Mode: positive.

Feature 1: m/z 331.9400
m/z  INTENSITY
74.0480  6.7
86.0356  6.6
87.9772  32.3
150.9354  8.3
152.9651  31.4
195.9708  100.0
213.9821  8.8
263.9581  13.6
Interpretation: Likely inorganic or metal-containing ion. (p = 0.80). Eluted at 541 s.

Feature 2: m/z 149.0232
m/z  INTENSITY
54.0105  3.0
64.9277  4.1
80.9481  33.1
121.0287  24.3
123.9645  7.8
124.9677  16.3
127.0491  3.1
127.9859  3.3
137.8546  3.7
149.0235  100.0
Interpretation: Composition C8H5O3+; not identified further. Eluted at 543 s.

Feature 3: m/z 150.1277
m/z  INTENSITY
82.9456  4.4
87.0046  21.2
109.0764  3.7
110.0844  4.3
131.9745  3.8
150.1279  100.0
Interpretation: Best ion formula, uncertain: C10H16N+. Eluted at 545 s.

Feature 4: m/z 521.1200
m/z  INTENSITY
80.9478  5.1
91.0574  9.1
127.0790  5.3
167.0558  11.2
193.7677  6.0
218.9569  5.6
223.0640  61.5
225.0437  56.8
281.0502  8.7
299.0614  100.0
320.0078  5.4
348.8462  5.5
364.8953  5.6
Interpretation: Likely siloxane background ion. (p = 0.95). Eluted at 546 s.

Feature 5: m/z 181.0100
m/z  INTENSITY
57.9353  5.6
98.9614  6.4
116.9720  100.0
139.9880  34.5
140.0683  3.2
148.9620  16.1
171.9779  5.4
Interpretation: Likely inorganic or metal-containing ion. (p = 0.80). Eluted at 547 s.

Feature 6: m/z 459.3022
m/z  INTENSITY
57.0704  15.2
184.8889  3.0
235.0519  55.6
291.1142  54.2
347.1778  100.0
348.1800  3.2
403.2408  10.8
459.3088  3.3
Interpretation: Ion C28H44O3P+, likely [M+H]+ of C28H43O3P; structure open. (p = 0.89). Eluted at 549 s.
Ranked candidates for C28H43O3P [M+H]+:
  bis(2,4-ditert-butylphenyl) hydrogen phosphite, CC(C)(C)c1ccc(OP(O)Oc2ccc(C(C)(C)C)cc2C(C)(C)C)c(C(C)(C)C)c1: 49%
  bis(3,5-ditert-butylphenyl) hydrogen phosphite, CC(C)(C)c1cc(OP(O)Oc2cc(C(C)(C)C)cc(C(C)(C)C)c2)cc(C(C)(C)C)c1: 3%
  bis(3,4-ditert-butylphenyl) hydrogen phosphite, CC(C)(C)c1ccc(OP(O)Oc2ccc(C(C)(C)C)c(C(C)(C)C)c2)cc1C(C)(C)C: 3%
  none of these: 45%
Assigned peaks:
  57.0704: C4H9+
  235.0519: C12H12O3P+
  291.1142: C16H20O3P+ loss of C12H24
  347.1778: C20H28O3P+ loss of C8H16
  403.2408: C24H36O3P+ loss of C4H8

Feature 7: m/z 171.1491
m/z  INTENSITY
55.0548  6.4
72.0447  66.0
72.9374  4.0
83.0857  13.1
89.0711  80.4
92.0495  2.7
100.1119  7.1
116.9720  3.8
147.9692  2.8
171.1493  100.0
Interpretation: [M+H]+ of C9H18N2O; best candidate, uncertain: 3-Cyclohexyl-1,1-dimethylurea, CN(C)C(=O)NC1CCCCC1. (p = 0.59). Eluted at 549 s.
Ranked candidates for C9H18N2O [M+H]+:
  3-Cyclohexyl-1,1-dimethylurea, CN(C)C(=O)NC1CCCCC1: 59%
  none of these: 41%
Assigned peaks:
  55.0548: C4H7+ loss of C5H12N2O
  72.0447: C3H6NO+ loss of C6H13N
  83.0857: C6H11+ loss of C3H8N2O
  89.0711: C3H9N2O+ loss of C6H10
  100.1119: C6H14N+ loss of C3H5NO
  171.1493: C9H19N2O+ (precursor)

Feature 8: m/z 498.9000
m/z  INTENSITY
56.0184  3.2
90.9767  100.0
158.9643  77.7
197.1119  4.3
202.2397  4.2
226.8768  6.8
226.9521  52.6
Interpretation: Probably not a sample metabolite as such: salt cluster ion, C7H3O10F6Na6+. (p = 0.96). Eluted at 551 s.

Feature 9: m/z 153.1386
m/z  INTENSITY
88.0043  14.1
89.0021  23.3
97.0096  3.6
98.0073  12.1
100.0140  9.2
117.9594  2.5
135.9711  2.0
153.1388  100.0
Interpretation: Composition C9H17N2+; not identified further. Another ion of the same compound would help confirm this. Eluted at 552 s.

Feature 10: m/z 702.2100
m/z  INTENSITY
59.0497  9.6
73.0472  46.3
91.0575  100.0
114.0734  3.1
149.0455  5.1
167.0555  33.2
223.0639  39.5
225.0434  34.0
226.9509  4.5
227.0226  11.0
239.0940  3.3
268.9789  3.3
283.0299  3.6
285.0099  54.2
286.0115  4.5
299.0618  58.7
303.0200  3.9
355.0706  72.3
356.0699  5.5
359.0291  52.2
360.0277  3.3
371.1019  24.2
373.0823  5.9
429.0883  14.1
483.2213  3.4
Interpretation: Likely siloxane background ion. (p = 0.95). Eluted at 556 s.

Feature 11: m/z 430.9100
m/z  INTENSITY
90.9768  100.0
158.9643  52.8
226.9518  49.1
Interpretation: Likely inorganic or metal-containing ion. (p = 0.80). Eluted at 557 s.

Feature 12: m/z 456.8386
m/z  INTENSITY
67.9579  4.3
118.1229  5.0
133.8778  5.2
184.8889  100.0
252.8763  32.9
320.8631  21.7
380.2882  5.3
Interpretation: Likely inorganic or metal-containing ion. (p = 0.80). Eluted at 559 s.

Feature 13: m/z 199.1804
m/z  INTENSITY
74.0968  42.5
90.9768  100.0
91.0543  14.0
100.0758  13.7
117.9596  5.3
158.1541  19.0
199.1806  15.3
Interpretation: Best ion formula, uncertain: C11H23N2O+. Eluted at 562 s.

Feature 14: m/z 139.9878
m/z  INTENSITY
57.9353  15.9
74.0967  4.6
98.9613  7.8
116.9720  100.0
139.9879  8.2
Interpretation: Likely inorganic or metal-containing ion. (p = 0.80). Eluted at 564 s.

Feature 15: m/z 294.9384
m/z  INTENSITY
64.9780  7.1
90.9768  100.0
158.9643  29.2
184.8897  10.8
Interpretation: Likely inorganic or metal-containing ion. (p = 0.80). Eluted at 565 s.

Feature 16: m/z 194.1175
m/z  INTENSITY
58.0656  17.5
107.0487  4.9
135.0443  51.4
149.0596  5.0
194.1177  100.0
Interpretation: Tentatively (4-carboxyphenyl)methyl-trimethylazanium, C[N+](C)(C)Cc1ccc(C(=O)O)cc1 or a related isomer (C11H16NO2, [M]+). (p = 0.52). Eluted at 570 s.
Ranked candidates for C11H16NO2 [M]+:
  (4-carboxyphenyl)methyl-trimethylazanium, C[N+](C)(C)Cc1ccc(C(=O)O)cc1: 35%
  (3-carboxyphenyl)methyl-trimethylazanium, C[N+](C)(C)Cc1cccc(C(=O)O)c1: 6%
  none of these: 59%
Assigned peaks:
  58.0656: C3H8N+ loss of C8H8O2
  107.0487: C7H7O+ loss of C4H9NO
  135.0443: C8H7O2+ loss of C3H9N
  149.0596: C9H9O2+ loss of C2H7N
  194.1177: C11H16NO2+ (precursor)

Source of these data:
Source: Rattus norvegicus
Mass spectrometer: Q Exactive
Preparation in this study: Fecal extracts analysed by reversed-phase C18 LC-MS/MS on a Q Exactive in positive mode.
Setting: chronic disruption of rhythms
Treatment: prebiotic diet
Material: feces
Data set: ONR Primary - Rat - fecal
